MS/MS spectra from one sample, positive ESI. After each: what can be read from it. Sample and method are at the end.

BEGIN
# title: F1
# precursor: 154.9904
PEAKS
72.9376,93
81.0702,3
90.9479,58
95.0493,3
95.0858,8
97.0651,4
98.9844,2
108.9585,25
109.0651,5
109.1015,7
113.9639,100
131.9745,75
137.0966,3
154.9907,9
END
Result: Reads as inorganic or metal-containing ion. Elutes at 12.9 min.

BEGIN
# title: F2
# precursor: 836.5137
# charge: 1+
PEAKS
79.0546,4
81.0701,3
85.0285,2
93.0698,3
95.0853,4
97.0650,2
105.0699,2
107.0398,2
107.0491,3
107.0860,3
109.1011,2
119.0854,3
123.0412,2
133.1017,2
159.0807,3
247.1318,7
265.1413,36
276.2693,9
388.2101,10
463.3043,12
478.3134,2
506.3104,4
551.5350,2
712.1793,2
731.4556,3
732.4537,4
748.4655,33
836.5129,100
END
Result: By mass alone: 133.1017 C10H13+, 119.0854 C9H11+, 109.1011 C8H13+, 107.0860 C8H11+, 105.0699 C8H9+, 95.0853 C7H11+, 93.0698 C7H9+, 85.0285 C4H5O2+, 81.0701 C6H9+, 79.0546 C6H7+. Elutes at 12.9 min.

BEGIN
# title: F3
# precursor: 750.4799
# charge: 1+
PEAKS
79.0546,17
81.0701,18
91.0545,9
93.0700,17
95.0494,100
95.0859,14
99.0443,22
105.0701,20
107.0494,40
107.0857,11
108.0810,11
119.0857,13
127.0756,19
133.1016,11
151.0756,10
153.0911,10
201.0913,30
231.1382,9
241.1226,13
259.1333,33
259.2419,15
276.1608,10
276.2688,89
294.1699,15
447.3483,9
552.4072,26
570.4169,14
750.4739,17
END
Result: Neutral losses: C6H12O6 to 570.4169. By mass alone: 133.1016 C10H13+, 119.0857 C9H11+, 108.0810 C7H10N+, 107.0857 C8H11+, 105.0701 C8H9+, 95.0859 C7H11+, 93.0700 C7H9+, 91.0545 C7H7+, 81.0701 C6H9+, 79.0546 C6H7+. Ranked ion formulas (unconfirmed): C41H68NO11+, score 0.19. Elutes at 13.0 min.

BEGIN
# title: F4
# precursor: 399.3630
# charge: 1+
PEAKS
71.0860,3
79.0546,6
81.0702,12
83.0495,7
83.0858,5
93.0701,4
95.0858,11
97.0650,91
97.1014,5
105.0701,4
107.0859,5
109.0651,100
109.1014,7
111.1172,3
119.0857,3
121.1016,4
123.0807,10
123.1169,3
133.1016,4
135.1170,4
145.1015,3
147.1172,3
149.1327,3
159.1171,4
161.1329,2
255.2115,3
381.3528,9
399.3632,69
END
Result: [M+H]+ of C28H46O; best candidate, uncertain: campest-4-en-3-one, CC(C)C(C)CCC(C)C1CCC2C3CCC4=CC(=O)CCC4(C)C3CCC12C. Class: Steroids and steroid derivatives. Elutes at 13.0 min.
Peaks: 79.0546: C6H7+; 81.0702: C6H9+; 83.0495: C5H7O+; 83.0858: C6H11+; 93.0701: C7H9+; 95.0858: C7H11+; 97.0650: C6H9O+; 97.1014: C7H13+; 107.0859: C8H11+; 109.0651: C7H9O+; 109.1014: C8H13+; 123.0807: C8H11O+; 135.1170: C10H15+; 159.1171: C12H15+; 381.3528: C28H45+ loss of H2O; 399.3632: C28H47O+ (precursor)
Candidates for C28H46O [M+H]+, with the chance of each: campest-4-en-3-one, CC(C)C(C)CCC(C)C1CCC2C3CCC4=CC(=O)CCC4(C)C3CCC12C: 0.70; CCC(C)CCCC(C)C1CCC2C3CCC4=CC(=O)CCC4(C)C3CCC12C: 0.03; other: 0.27

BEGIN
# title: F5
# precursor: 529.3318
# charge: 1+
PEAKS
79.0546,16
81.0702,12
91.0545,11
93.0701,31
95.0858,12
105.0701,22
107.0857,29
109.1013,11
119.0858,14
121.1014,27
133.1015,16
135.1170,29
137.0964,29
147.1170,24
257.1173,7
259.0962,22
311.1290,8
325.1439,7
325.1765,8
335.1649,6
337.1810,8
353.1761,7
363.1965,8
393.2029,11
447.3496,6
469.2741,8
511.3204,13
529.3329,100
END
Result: Neutral losses: H2O to 511.3204. Ranked ion formulas (unconfirmed): C35H45O4+, score 0.84. If C35H45O4+: peaks explained: 511.3204 C35H43O3+, 469.2741 C32H37O3+, 363.1965 C24H27O3+, 353.1761 C22H25O4+, 337.1810 C22H25O3+, 335.1649 C22H23O3+, 325.1439 C20H21O4+, 311.1290 C19H19O4+, 259.0962 C15H15O4+, 257.1173 C16H17O3+, 147.1170 C11H15+, 137.0964 C9H13O+, 135.1170 C10H15+, 133.1015 C10H13+, 121.1014 C9H13+, 119.0858 C9H11+, 109.1013 C8H13+, 107.0857 C8H11+, 105.0701 C8H9+, 95.0858 C7H11+, 93.0701 C7H9+, 91.0545 C7H7+, 81.0702 C6H9+, 79.0546 C6H7+. Elutes at 13.0 min.

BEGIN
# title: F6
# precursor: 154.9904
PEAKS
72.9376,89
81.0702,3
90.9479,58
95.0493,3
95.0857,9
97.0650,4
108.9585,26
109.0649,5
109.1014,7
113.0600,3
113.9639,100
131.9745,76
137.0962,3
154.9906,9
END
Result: Reads as inorganic or metal-containing ion. Elutes at 13.1 min.

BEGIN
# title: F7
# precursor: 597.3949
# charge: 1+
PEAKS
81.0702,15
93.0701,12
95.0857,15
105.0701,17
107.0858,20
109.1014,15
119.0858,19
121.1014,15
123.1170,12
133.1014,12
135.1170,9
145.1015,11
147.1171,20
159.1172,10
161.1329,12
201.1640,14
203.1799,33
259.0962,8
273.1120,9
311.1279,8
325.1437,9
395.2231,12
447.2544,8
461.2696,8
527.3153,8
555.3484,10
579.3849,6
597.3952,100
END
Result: Best ion formula, uncertain: C40H53O4+. Elutes at 13.1 min.
Peaks: 81.0702: C6H9+; 93.0701: C7H9+; 95.0857: C7H11+; 105.0701: C8H9+; 107.0858: C8H11+; 109.1014: C8H13+; 119.0858: C9H11+; 121.1014: C9H13+; 123.1170: C9H15+; 133.1014: C10H13+; 135.1170: C10H15+; 145.1015: C11H13+; 147.1171: C11H15+; 159.1172: C12H15+; 161.1329: C12H17+; 201.1640: C15H21+; 203.1799: C15H23+; 259.0962: C15H15O4+; 273.1120: C16H17O4+; 311.1279: C19H19O4+; 325.1437: C20H21O4+; 395.2231: C25H31O4+; 447.2544: C29H35O4+; 461.2696: C30H37O4+; 527.3153: C35H43O4+ loss of C5H10; 555.3484: C37H47O4+ loss of C3H6; 579.3849: C40H51O3+ loss of H2O; 597.3952: C40H53O4+ (precursor)

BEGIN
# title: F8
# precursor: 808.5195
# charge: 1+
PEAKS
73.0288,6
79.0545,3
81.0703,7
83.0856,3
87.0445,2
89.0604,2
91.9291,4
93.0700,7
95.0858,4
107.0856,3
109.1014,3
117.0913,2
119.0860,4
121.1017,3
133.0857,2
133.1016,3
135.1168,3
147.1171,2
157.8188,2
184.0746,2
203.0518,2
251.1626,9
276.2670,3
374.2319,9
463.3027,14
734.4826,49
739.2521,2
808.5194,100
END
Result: By mass alone: 135.1168 C10H15+, 133.1016 C10H13+, 121.1017 C9H13+, 119.0860 C9H11+, 109.1014 C8H13+, 107.0856 C8H11+, 95.0858 C7H11+, 93.0700 C7H9+, 83.0856 C6H11+, 81.0703 C6H9+, 79.0545 C6H7+, 73.0288 C3H5O2+. Elutes at 13.1 min.

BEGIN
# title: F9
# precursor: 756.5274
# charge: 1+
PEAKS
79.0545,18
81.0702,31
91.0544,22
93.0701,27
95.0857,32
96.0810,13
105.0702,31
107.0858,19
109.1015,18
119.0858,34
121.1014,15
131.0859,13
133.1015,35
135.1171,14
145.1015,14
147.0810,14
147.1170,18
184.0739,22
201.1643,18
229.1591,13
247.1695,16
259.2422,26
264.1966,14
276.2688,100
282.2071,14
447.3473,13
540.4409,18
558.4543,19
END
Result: By mass alone: 147.1170 C11H15+, 145.1015 C11H13+, 135.1171 C10H15+, 133.1015 C10H13+, 131.0859 C10H11+, 121.1014 C9H13+, 119.0858 C9H11+, 109.1015 C8H13+, 107.0858 C8H11+, 105.0702 C8H9+, 96.0810 C6H10N+, 95.0857 C7H11+, 93.0701 C7H9+, 91.0544 C7H7+, 81.0702 C6H9+, 79.0545 C6H7+. Possible markers: 91.0544 (benzyl or tropylium). Ranked ion formulas (unconfirmed): C41H74NO11+, score 0.17. Elutes at 13.2 min.

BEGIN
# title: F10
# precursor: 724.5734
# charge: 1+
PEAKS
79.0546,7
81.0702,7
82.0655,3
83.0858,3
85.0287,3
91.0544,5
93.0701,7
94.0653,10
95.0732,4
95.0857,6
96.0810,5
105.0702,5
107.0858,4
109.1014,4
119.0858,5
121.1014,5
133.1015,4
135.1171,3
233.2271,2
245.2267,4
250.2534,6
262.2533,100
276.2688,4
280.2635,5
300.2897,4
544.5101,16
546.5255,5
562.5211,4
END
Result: Likely the lipid HexCer 36:3;O2 (C42H77NO8, [M+H]+). Elutes at 13.2 min.
Peaks: 79.0546: C6H7+; 81.0702: C6H9+; 91.0544: C7H7+; 93.0701: C7H9+; 94.0653: C6H8N+; 95.0857: C7H11+; 96.0810: C6H10N+; 105.0702: C8H9+; 107.0858: C8H11+; 119.0858: C9H11+; 121.1014: C9H13+; 245.2267: C18H29+; 250.2534: C17H32N+; 262.2533: C18H32N+; 280.2635: C18H34NO+; 544.5101: C36H66NO2+; 546.5255: C36H68NO2+

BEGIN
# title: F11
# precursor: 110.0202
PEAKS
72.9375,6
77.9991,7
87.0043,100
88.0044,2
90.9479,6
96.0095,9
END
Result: Likely magnesium adduct ion: MgC2H4N3O+. Elutes at 13.2 min.

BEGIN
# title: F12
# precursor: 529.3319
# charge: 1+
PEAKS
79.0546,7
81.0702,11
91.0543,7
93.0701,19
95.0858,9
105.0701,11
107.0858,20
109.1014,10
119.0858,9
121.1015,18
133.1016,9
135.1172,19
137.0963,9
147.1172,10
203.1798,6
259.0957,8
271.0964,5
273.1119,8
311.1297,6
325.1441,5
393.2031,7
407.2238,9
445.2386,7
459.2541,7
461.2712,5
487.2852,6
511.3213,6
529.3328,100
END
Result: Neutral losses: H2O to 511.3213, C3H6 to 487.2852, C5H8 to 461.2712. Ranked ion formulas (unconfirmed): C35H45O4+, score 0.71. If C35H45O4+: main product ions: 511.3213 C35H43O3+, 487.2852 C32H39O4+, 461.2712 C30H37O4+, 459.2541 C30H35O4+, 445.2386 C29H33O4+, 407.2238 C26H31O4+, 325.1441 C20H21O4+, 311.1297 C19H19O4+, 273.1119 C16H17O4+, 271.0964 C16H15O4+, 259.0957 C15H15O4+, 203.1798 C15H23+, 147.1172 C11H15+, 137.0963 C9H13O+, 135.1172 C10H15+, 133.1016 C10H13+, 121.1015 C9H13+, 119.0858 C9H11+, 109.1014 C8H13+, 107.0858 C8H11+, 105.0701 C8H9+, 95.0858 C7H11+, 93.0701 C7H9+, 91.0543 C7H7+, 81.0702 C6H9+, 79.0546 C6H7+. Elutes at 13.2 min.

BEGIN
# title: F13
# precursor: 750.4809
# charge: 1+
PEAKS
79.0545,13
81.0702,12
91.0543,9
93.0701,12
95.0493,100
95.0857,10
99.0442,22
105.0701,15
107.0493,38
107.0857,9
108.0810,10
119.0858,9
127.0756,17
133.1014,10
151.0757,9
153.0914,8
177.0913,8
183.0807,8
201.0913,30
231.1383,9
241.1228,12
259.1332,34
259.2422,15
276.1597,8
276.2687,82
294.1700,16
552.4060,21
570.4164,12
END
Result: Neutral losses: C6H12O6 to 570.4164. By mass alone: 133.1014 C10H13+, 119.0858 C9H11+, 108.0810 C7H10N+, 107.0857 C8H11+, 105.0701 C8H9+, 95.0857 C7H11+, 93.0701 C7H9+, 91.0543 C7H7+, 81.0702 C6H9+, 79.0545 C6H7+. Ranked ion formulas (unconfirmed): C41H68NO11+, score 0.12. Elutes at 13.2 min.

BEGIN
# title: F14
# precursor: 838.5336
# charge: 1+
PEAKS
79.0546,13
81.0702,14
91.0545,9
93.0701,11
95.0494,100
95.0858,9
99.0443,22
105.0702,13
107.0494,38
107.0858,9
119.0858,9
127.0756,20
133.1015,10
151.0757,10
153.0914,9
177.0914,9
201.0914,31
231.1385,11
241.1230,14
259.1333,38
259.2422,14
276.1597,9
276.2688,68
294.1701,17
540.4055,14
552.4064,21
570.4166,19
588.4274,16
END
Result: By mass alone: 133.1015 C10H13+, 119.0858 C9H11+, 107.0858 C8H11+, 105.0702 C8H9+, 95.0858 C7H11+, 93.0701 C7H9+, 91.0545 C7H7+, 81.0702 C6H9+, 79.0546 C6H7+. Elutes at 13.2 min.

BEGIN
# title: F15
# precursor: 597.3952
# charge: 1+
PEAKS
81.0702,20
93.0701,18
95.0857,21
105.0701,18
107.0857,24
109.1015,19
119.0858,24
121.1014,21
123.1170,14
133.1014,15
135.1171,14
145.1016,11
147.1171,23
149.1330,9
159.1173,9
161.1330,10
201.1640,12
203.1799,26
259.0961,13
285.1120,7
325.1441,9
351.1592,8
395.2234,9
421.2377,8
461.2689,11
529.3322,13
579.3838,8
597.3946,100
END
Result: Best ion formula, uncertain: C40H53O4+. Elutes at 13.3 min.
Peaks: 81.0702: C6H9+; 93.0701: C7H9+; 95.0857: C7H11+; 105.0701: C8H9+; 107.0857: C8H11+; 109.1015: C8H13+; 119.0858: C9H11+; 121.1014: C9H13+; 123.1170: C9H15+; 133.1014: C10H13+; 135.1171: C10H15+; 145.1016: C11H13+; 147.1171: C11H15+; 149.1330: C11H17+; 159.1173: C12H15+; 161.1330: C12H17+; 201.1640: C15H21+; 203.1799: C15H23+; 259.0961: C15H15O4+; 285.1120: C17H17O4+; 325.1441: C20H21O4+; 351.1592: C22H23O4+; 395.2234: C25H31O4+; 421.2377: C27H33O4+; 461.2689: C30H37O4+; 529.3322: C35H45O4+ loss of C5H8; 579.3838: C40H51O3+ loss of H2O; 597.3946: C40H53O4+ (precursor)

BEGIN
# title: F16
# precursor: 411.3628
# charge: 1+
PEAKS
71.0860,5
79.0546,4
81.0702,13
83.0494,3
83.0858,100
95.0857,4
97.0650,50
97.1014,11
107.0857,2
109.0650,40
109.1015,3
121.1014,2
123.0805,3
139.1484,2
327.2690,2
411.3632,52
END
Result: [M+H]+ of C29H46O; best candidate, uncertain: Stigmasta-4,22-dien-3-one, CCC(C=CC(C)C1CCC2C3CCC4=CC(=O)CCC4(C)C3CCC12C)C(C)C. Class: Steroids and steroid derivatives. Elutes at 13.3 min.
Peaks: 71.0860: C5H11+; 81.0702: C6H9+; 83.0858: C6H11+; 97.0650: C6H9O+; 97.1014: C7H13+; 109.0650: C7H9O+; 411.3632: C29H47O+ (precursor)
Candidates for C29H46O [M+H]+, with the chance of each: Stigmasta-4,22-dien-3-one, CCC(C=CC(C)C1CCC2C3CCC4=CC(=O)CCC4(C)C3CCC12C)C(C)C: 0.56; other: 0.44

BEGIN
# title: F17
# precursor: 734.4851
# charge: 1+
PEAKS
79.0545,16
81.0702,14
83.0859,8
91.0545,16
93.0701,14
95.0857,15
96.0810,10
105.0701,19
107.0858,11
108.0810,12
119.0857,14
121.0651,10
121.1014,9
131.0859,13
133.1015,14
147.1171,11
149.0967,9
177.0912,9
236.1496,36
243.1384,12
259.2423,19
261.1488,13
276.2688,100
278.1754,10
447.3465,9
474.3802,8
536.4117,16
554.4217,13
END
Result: Best ion formula, uncertain: C39H69NNaO10+. This ion alone may not settle the call. Elutes at 13.3 min.
Peaks: 79.0545: C6H7+; 81.0702: C6H9+; 83.0859: C6H11+; 91.0545: C7H7+; 93.0701: C7H9+; 95.0857: C7H11+; 96.0810: C6H10N+; 105.0701: C8H9+; 107.0858: C8H11+; 108.0810: C7H10N+; 119.0857: C9H11+; 121.0651: C8H9O+; 121.1014: C9H13+; 131.0859: C10H11+; 133.1015: C10H13+; 147.1171: C11H15+; 149.0967: C10H13O+; 177.0912: C11H13O2+; 236.1496: C10H22NO5+; 243.1384: C16H19O2+; 259.2423: C19H31+; 261.1488: C16H21O3+; 276.2688: C19H34N+; 278.1754: C16H24NO3+; 474.3802: C26H52NO6+; 536.4117: C33H55NNaO3+; 554.4217: C33H57NNaO4+

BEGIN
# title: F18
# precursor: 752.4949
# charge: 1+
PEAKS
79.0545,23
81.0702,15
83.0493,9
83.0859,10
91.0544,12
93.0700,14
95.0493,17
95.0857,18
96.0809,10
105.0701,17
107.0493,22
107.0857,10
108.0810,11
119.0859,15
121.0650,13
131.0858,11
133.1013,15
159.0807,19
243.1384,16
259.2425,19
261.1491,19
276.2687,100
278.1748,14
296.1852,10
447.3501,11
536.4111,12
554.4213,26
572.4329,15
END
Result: Neutral losses: C6H12O6 to 572.4329. By mass alone: 133.1013 C10H13+, 131.0858 C10H11+, 119.0859 C9H11+, 108.0810 C7H10N+, 107.0857 C8H11+, 105.0701 C8H9+, 96.0809 C6H10N+, 95.0857 C7H11+, 93.0700 C7H9+, 91.0544 C7H7+, 83.0859 C6H11+, 81.0702 C6H9+, 79.0545 C6H7+. Ranked ion formulas (unconfirmed): C41H70NO11+, score 0.20. Elutes at 13.3 min.

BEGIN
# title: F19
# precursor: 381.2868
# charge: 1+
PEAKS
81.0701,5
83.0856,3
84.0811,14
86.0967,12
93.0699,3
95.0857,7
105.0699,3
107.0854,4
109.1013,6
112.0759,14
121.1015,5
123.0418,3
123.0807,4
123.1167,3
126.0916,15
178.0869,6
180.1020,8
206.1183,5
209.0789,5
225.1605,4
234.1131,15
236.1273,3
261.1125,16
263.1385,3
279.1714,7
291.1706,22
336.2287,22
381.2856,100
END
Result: Neutral losses: C2H7N to 336.2287. By mass alone: 123.1167 C9H15+, 121.1015 C9H13+, 109.1013 C8H13+, 107.0854 C8H11+, 105.0699 C8H9+, 95.0857 C7H11+, 93.0699 C7H9+, 86.0967 C5H12N+, 84.0811 C5H10N+, 83.0856 C6H11+, 81.0701 C6H9+. Possible markers: 86.0967 (leucine or isoleucine immonium), 84.0811 (lysine or pipecolate immonium). Elutes at 13.3 min.

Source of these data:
Study organism: Solanum lycopersicum
MS platform: Q Exactive
Material: soil
Extract: methanol-water (1:1)
Method: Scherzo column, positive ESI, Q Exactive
Study: Tomato Endophyte Positive Mode
Accession: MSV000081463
